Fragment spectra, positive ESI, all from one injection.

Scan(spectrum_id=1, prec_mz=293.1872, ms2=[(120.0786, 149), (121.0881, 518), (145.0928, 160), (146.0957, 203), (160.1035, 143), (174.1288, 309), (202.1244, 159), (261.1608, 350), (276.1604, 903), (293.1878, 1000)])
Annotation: Ion formula probably C16H25N2O3+. (p = 0.84). Elutes at 1.8 min.
Fragment ions: 293.1878 precursor; 276.1604 C16H22NO3+ (loss of NH3); 261.1608 C15H21N2O2+ (loss of CH4O); 202.1244 C13H16NO+ (loss of C3H9NO2); 174.1288 C12H16N+ (loss of C4H9NO3); 146.0957 C10H12N+ (loss of C6H13NO3)

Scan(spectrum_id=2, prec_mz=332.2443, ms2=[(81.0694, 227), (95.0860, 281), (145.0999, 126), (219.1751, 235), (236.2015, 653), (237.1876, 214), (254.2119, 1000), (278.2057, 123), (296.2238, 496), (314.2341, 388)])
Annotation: Ion formula probably C17H34NO5+. (p = 0.84). Elutes at 2.5 min.
Fragment ions: 314.2341 C17H32NO4+ (loss of H2O); 296.2238 C17H30NO3+ (loss of 2 H2O); 254.2119 C15H28NO2+ (loss of C2H6O3); 237.1876 C15H25O2+ (loss of C2H9NO3); 236.2015 C15H26NO+ (loss of C2H8O4); 219.1751 C15H23O+ (loss of C2H11NO4); 145.0999 C11H13+ (loss of C6H21NO5); 95.0860 C7H11+; 81.0694 C6H9+

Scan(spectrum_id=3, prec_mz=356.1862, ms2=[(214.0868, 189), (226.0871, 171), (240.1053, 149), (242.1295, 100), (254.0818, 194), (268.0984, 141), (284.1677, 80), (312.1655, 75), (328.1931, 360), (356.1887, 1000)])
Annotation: Ion formula probably C21H26NO4+. (p = 0.63). Elutes at 2.7 min.
Fragment ions: 356.1887 precursor; 328.1931 C20H26NO3+ (loss of CO); 284.1677 C18H22NO2+ (loss of C3H4O2); 268.0984 C16H14NO3+ (loss of C5H12O); 254.0818 C15H12NO3+ (loss of C6H14O); 226.0871 C14H12NO2+ (loss of C7H14O2); 214.0868 C13H12NO2+ (loss of C8H14O2)

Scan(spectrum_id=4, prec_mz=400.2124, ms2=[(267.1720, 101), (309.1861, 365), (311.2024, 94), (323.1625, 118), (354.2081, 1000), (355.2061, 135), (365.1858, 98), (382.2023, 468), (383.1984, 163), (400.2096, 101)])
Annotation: Ion formula probably C23H30NO5+. (p = 0.81). Elutes at 3.3 min.
Fragment ions: 400.2096 precursor; 382.2023 C23H28NO4+ (loss of H2O); 354.2081 C22H28NO3+ (loss of CH2O2); 323.1625 C21H23O3+ (loss of C2H7NO2); 311.2024 C21H27O2+ (loss of C2H3NO3); 309.1861 C21H25O2+ (loss of C2H5NO3); 267.1720 C19H23O+ (loss of C4H7NO4)

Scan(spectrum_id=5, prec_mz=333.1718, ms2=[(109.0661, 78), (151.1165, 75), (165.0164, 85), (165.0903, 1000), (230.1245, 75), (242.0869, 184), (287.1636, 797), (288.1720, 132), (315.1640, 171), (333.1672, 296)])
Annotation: Ion formula probably C19H25O5+. This spectrum alone may not be enough to confirm it. (p = 0.52). Elutes at 3.4 min.
Fragment ions: 333.1672 precursor; 287.1636 C18H23O3+ (loss of CH2O2); 165.0903 C10H13O2+ (loss of C9H12O3); 165.0164 C8H5O4+ (loss of C11H20O); 109.0661 C7H9O+

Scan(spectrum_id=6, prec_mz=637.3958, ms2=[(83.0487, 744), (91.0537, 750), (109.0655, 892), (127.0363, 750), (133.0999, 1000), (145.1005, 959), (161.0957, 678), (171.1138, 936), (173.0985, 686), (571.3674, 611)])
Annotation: Ion formula probably C35H57O10+. (p = 0.58). Elutes at 3.7 min.
Fragment ions: 571.3674 C34H51O7+ (loss of CH6O3); 161.0957 C11H13O+; 145.1005 C11H13+; 133.0999 C10H13+; 109.0655 C7H9O+; 91.0537 C7H7+; 83.0487 C5H7O+

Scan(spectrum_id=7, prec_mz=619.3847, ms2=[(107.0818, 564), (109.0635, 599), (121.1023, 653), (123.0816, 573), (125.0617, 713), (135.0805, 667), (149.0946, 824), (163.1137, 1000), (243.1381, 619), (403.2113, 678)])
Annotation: Ion formula probably C35H55O9+. (p = 0.87). Elutes at 3.8 min.
Fragment ions: 403.2113 C23H31O6+; 243.1381 C16H19O2+; 163.1137 C11H15O+; 149.0946 C10H13O+; 135.0805 C9H11O+; 123.0816 C8H11O+; 121.1023 C9H13+; 109.0635 C7H9O+

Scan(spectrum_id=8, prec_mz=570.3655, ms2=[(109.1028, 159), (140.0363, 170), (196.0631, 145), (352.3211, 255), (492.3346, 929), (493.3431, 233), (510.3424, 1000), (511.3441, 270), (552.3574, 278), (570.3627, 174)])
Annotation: The ion is C30H52NO9+. (p = 1.00). Elutes at 4.0 min.
Structure candidates for C30H53NO10 [M+H-H2O]+, most likely first: CCCCC(C)C(=O)C(CC(C)CCCCCCC(O)CC(O)C(C)NC(C)=O)OC(=O)CC(CC(=O)O)C(=O)O: 30%; something else: 70%
Fragment ions: 570.3627 precursor; 552.3574 C30H50NO8+ (loss of H2O); 510.3424 C28H48NO7+ (loss of C2H4O2); 493.3431 C25H49O9+ (loss of C5H3N); 492.3346 C28H46NO6+ (loss of C2H6O3); 352.3211 C22H42NO2+; 109.1028 C8H13+

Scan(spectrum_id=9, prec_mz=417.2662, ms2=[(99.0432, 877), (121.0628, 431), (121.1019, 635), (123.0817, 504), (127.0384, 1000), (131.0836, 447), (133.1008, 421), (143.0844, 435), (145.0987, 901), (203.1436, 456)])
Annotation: Ion formula probably C25H37O5+. (p = 0.69). Elutes at 4.2 min.
Structure candidates for C25H36O5 [M+H]+, most likely first: Remiprostol, COC(=O)CCC=CCCC1C(=O)CC(O)C1C=CCC(C)(O)C=CC1=CCCC1: 24%; something else: 76%
Fragment ions: 203.1436 C14H19O+; 143.0844 C11H11+; 133.1008 C10H13+; 131.0836 C10H11+; 127.0384 C6H7O3+; 123.0817 C8H11O+; 121.1019 C9H13+; 99.0432 C5H7O2+

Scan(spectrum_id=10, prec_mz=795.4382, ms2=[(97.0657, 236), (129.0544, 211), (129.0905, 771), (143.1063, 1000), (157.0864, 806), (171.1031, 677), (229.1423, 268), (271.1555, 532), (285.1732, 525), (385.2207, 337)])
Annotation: Likely CCC(C)C(OC(C)=O)C(=O)OC(C(=O)OC(C(=O)OC(C(=O)OC(C(=O)OCC(O)C(O)C(O)C(O)CO)C(C)CC)C(C)CC)C(C)CC)C(C)CC or a close isomer (C38H66O17, [M+H]+). (p = 0.82). Elutes at 4.3 min.
Structure candidates for C38H66O17 [M+H]+, most likely first: CCC(C)C(OC(C)=O)C(=O)OC(C(=O)OC(C(=O)OC(C(=O)OC(C(=O)OCC(O)C(O)C(O)C(O)CO)C(C)CC)C(C)CC)C(C)CC)C(C)CC: 20%; CCC(C)C(OC(C)=O)C(=O)OC(C(=O)OC(C(=O)OC(C(=O)OC(C(=O)OC(CO)C(O)C(O)C(O)CO)C(C)CC)C(C)CC)C(C)CC)C(C)CC: 6%; CCC(C)C(OC(C)=O)C(=O)OC(C(=O)OC(C(=O)OC(C(=O)OC(C(=O)OC(C(O)CO)C(O)C(O)CO)C(C)CC)C(C)CC)C(C)CC)C(C)CC (in silico): 3%; something else: 71%
Fragment ions: 271.1555 C14H23O5+; 229.1423 C12H21O4+; 171.1031 C9H15O3+; 157.0864 C8H13O3+; 143.1063 C8H15O2+; 129.0905 C7H13O2+; 129.0544 C6H9O3+; 97.0657 C6H9O+

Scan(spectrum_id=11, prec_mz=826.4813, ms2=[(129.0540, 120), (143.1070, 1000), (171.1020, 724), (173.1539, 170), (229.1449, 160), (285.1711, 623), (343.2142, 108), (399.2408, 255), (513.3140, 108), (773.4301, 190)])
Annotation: Ion formula probably C39H72NO17+. (p = 0.82). Elutes at 4.4 min.
Fragment ions: 773.4301 C39H65O15+ (loss of 2 H2O + NH3); 285.1711 C15H25O5+; 229.1449 C12H21O4+; 173.1539 C10H21O2+; 171.1020 C9H15O3+; 143.1070 C8H15O2+; 129.0540 C6H9O3+

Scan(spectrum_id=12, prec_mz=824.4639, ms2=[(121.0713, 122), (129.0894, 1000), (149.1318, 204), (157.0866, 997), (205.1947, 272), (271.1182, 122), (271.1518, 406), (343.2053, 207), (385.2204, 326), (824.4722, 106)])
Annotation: C39H70NO17+; most likely C39H66O17 as [M+NH4]+. No structure assigned. (p = 0.75). Elutes at 4.6 min.
Structure candidates for C39H66O17 [M+NH4]+, most likely first: CCC(C)C(OC(C)=O)C(=O)OC(C(=O)OC(C(=O)OC(C(=O)OC(C(=O)OCC(O)C(OC(C)=O)C(O)CO)C(C)CC)C(C)CC)C(C)CC)C(C)CC (in silico): 12%; something else: 88%
Fragment ions: 824.4722 precursor; 343.2053 C25H27O+; 271.1518 C14H23O5+; 271.1182 C13H19O6+; 205.1947 C15H25+; 157.0866 C8H13O3+; 149.1318 C11H17+; 129.0894 C7H13O2+

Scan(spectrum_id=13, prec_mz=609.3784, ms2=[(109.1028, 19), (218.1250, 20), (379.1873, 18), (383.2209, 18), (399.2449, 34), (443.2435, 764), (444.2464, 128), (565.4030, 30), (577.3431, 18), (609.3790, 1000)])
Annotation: Ion formula probably C35H54NaO7+. Another ion of the same compound would help confirm this. (p = 0.73). Elutes at 4.6 min.

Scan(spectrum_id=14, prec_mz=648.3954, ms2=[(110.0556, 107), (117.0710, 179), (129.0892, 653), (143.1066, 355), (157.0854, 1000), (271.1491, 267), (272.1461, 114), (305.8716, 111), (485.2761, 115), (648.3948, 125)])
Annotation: Ion formula probably C32H58NO12+. (p = 0.84). Elutes at 5.1 min.
Fragment ions: 648.3948 precursor; 485.2761 C25H41O9+ (loss of C7H17NO3); 271.1491 C21H19+; 157.0854 C8H13O3+; 143.1066 C8H15O2+; 129.0892 C7H13O2+; 117.0710 C9H9+

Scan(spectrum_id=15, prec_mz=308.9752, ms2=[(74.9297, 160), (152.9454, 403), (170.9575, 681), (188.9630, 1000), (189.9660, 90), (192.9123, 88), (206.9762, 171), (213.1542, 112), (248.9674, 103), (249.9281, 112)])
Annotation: Likely inorganic or metal-containing ion. (p = 0.80). Elutes at 8.0 min.

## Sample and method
Acquired on: Maxis II HD Bruker q-TOF
Sample: run type: standard
Dataset: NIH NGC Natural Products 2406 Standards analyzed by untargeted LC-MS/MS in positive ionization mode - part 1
